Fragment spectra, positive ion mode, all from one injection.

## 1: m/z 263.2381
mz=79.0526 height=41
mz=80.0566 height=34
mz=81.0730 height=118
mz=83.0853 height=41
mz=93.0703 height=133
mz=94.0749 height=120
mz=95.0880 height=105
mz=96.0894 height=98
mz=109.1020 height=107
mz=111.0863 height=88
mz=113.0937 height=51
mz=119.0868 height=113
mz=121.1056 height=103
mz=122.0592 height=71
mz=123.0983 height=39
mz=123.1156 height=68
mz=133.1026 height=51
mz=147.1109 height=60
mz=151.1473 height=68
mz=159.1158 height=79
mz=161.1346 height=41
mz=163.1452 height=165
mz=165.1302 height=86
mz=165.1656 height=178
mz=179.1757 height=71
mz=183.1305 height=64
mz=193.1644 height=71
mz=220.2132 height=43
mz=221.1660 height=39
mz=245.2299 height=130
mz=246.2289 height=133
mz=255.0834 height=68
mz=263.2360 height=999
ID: Composition C18H31O+; not identified further. Observed at 7.1 min.

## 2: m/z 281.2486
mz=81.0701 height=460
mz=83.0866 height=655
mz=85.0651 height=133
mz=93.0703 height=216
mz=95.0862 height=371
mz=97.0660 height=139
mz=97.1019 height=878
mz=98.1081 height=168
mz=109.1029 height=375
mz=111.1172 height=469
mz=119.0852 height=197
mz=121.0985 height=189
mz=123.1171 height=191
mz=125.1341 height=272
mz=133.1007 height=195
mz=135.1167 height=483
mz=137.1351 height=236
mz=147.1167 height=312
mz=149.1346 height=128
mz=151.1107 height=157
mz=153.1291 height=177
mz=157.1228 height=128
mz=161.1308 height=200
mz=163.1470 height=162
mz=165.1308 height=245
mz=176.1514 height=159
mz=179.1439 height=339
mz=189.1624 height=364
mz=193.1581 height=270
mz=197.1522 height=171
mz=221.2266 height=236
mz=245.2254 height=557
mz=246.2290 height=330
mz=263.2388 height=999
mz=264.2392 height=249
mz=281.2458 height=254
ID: Likely formula C18H32O2 ([M+H]+, ion C18H33O2+). Class: Fatty Acyls. Observed at 7.2 min.
Assigned peaks: 81.0701 C6H9+ | 83.0866 C6H11+ | 85.0651 C5H9O+ | 93.0703 C7H9+ | 95.0862 C7H11+ | 97.0660 C6H9O+ | 97.1019 C7H13+ | 111.1172 C8H15+ | 119.0852 C9H11+ | 123.1171 C9H15+ | 125.1341 C9H17+ | 133.1007 C10H13+ | 135.1167 C10H15+ | 147.1167 C11H15+ | 153.1291 C10H17O+ | 157.1228 C9H17O2+ | 179.1439 C12H19O+ | 193.1581 C13H21O+ (C5H12O lost) | 221.2266 C16H29+ (C2H4O2 lost) | 245.2254 C18H29+ (2 H2O lost) | 263.2388 C18H31O+ (H2O lost) | 281.2458 C18H33O2+ (precursor)

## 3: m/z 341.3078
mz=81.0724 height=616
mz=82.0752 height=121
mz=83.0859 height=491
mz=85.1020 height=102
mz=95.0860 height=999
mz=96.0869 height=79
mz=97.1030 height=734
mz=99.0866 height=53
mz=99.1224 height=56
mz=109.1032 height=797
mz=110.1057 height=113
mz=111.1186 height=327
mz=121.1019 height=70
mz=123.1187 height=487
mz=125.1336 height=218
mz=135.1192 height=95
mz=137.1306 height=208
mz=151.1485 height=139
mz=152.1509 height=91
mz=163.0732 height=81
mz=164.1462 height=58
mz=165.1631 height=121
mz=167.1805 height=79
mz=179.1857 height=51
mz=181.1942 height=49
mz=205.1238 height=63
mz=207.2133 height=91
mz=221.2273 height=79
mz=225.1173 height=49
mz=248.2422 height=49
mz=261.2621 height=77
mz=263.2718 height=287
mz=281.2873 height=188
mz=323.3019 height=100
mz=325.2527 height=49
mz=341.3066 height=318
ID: Ion formula probably C21H41O3+. This scan alone may not settle the call. Some main peaks are unassigned, so the spectrum may be mixed. Observed at 7.2 min.

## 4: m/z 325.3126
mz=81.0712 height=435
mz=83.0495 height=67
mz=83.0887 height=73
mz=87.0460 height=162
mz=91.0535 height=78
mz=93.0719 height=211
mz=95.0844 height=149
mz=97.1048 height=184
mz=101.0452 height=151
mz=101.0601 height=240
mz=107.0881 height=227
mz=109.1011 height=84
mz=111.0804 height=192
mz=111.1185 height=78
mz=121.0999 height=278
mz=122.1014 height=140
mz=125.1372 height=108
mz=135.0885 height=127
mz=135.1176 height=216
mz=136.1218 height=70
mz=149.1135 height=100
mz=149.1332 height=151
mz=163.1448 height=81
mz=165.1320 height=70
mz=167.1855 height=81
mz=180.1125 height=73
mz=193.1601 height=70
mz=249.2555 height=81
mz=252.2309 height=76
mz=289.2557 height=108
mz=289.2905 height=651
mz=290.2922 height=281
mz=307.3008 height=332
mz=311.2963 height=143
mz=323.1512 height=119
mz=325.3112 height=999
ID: Ion formula probably C21H41O2+. This scan alone may not settle the call. Observed at 7.3 min.

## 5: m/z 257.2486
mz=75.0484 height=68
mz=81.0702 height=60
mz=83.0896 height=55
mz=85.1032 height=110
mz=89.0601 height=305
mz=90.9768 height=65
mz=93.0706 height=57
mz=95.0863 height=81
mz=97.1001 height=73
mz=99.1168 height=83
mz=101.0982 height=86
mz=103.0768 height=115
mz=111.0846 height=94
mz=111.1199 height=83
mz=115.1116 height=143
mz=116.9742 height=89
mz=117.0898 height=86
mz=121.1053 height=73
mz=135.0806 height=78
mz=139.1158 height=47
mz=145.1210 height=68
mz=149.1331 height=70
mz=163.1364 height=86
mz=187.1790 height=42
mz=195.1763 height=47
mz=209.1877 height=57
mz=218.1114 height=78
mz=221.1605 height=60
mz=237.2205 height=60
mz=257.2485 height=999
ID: Composition C16H33O2+; not identified further. Observed at 7.5 min.

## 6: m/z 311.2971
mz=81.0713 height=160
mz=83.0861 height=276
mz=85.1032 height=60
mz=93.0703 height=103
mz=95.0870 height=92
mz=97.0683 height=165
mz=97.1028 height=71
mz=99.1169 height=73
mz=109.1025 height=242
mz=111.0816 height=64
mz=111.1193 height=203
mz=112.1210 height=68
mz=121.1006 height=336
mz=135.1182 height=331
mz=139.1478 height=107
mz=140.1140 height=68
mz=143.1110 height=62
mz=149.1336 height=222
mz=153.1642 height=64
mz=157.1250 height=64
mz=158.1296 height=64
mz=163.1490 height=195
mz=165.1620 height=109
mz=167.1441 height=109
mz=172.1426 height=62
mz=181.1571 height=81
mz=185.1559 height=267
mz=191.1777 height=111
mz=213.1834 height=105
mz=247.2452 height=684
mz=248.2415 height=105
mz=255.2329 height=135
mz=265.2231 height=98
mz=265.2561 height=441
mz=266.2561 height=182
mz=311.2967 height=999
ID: Composition C20H39O2+; not identified further. This scan alone may not settle the call. Observed at 7.5 min.

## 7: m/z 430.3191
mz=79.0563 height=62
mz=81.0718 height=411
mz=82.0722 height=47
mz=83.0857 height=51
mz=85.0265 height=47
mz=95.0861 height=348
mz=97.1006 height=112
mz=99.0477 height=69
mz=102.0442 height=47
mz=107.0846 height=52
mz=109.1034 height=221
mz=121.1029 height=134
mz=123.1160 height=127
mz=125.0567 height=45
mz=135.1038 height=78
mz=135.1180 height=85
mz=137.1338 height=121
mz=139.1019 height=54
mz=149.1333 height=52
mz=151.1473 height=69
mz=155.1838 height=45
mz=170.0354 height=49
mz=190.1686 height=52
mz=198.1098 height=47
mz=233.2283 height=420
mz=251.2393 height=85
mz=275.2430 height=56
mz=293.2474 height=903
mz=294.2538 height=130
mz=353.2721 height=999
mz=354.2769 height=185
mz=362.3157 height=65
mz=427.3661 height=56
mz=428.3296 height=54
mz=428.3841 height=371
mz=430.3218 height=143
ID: Fragments with one fitting formula: 149.1333 C11H17+, 137.1338 C10H17+, 135.1180 C10H15+, 97.1006 C7H13+, 95.0861 C7H11+, 83.0857 C6H11+. Observed at 7.5 min.

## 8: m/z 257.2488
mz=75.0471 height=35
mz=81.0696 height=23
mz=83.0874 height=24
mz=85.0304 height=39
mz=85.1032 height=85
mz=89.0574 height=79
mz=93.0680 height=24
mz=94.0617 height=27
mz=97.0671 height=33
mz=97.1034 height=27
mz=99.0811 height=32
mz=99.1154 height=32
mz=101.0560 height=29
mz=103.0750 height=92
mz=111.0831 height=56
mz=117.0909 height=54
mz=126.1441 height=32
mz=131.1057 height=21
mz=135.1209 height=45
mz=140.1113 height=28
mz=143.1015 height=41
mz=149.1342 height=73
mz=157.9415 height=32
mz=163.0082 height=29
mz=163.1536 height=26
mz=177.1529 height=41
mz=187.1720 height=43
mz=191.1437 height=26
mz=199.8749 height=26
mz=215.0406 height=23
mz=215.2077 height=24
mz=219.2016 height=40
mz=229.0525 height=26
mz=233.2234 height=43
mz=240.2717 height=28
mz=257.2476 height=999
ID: Composition C16H33O2+; not identified further. Observed at 7.5 min.

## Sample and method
Organism or sample type: Homo sapiens
MS platform: impact
Preparation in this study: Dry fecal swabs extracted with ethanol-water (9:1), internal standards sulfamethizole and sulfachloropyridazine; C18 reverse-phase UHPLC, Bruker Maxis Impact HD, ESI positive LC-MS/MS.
Run details: method: C18 reverse phase, ESI positive, Maxis Impact HD; clinical group: healthy; material: feces; time: day 24; extract: ethanol-water (9:1)
Dataset: Malawi Legume Study
MassIVE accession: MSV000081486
